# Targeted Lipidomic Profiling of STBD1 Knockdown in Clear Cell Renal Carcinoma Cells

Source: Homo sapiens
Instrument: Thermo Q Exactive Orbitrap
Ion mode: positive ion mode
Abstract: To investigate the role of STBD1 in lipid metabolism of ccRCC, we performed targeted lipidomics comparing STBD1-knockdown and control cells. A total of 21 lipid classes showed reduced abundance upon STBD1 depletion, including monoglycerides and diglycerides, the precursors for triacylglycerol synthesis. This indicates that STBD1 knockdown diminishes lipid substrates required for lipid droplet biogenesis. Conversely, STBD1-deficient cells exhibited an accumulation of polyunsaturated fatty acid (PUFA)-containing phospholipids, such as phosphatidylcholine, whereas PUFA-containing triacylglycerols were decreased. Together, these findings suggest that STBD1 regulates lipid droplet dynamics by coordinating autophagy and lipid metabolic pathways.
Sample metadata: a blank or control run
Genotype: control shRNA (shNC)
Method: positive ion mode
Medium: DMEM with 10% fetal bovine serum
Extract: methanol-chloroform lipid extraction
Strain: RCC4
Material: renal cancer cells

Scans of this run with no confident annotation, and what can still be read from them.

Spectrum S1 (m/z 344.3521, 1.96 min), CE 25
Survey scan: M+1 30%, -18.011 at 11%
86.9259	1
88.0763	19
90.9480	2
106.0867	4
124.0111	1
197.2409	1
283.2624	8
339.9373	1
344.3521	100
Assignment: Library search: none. No formula scored well. By mass alone: 106.0867 C4H12NO2+, 88.0763 C4H10NO+.

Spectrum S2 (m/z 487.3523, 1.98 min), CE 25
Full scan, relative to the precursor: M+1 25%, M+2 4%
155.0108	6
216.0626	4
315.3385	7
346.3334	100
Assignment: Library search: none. Ranked ion formulas (unconfirmed): C29H47N2O4+ (63% of fragment height). Top candidate: [M+H]+ of C29H46N2O4.

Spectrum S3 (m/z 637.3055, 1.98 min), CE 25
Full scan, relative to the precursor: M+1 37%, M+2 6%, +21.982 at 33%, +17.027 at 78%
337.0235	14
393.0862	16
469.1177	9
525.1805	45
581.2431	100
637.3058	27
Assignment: Tentative composition C33H51O8P2+. Another ion of the same compound would help confirm this.

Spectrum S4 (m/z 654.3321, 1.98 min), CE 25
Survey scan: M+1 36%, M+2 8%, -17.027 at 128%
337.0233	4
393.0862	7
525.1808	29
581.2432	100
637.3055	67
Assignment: Tentative composition C33H54NO8P2+.

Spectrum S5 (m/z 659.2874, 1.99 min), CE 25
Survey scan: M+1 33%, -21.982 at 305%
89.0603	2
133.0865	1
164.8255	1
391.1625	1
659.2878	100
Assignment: [M+Na]+ of C33H50O8P2; best candidate, uncertain: CC(C)(C)c1ccc(OP2(=O)OCC3(CO2)COP(=O)(Oc2ccc(C(C)(C)C)cc2C(C)(C)C)OC3)c(C(C)(C)C)c1. Another ion of the same compound would help confirm this. (p = 0.58)

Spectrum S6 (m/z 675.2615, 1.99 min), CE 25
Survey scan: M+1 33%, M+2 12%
75.0287	5
119.0859	37	C9H11+
133.0650	7	C9H9O+
180.8699	6
256.8442	4
569.7394	5
675.2615	100	C33H50KO8P2+ (precursor)
Assignment: [M+K]+ of C33H50O8P2; best candidate, uncertain: CC(C)(C)c1ccc(OP2(=O)OCC3(CO2)COP(=O)(Oc2ccc(C(C)(C)C)cc2C(C)(C)C)OC3)c(C(C)(C)C)c1. Another ion of the same compound would help confirm this. (p = 0.58)

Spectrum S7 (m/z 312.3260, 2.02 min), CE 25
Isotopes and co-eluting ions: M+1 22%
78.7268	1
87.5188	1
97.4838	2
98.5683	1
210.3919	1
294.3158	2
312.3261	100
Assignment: Tentative composition C20H42NO+. This scan alone may not settle the call.

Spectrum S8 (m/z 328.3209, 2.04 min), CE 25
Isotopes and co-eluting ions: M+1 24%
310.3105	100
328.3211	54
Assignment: The ion is C20H42NO2+.
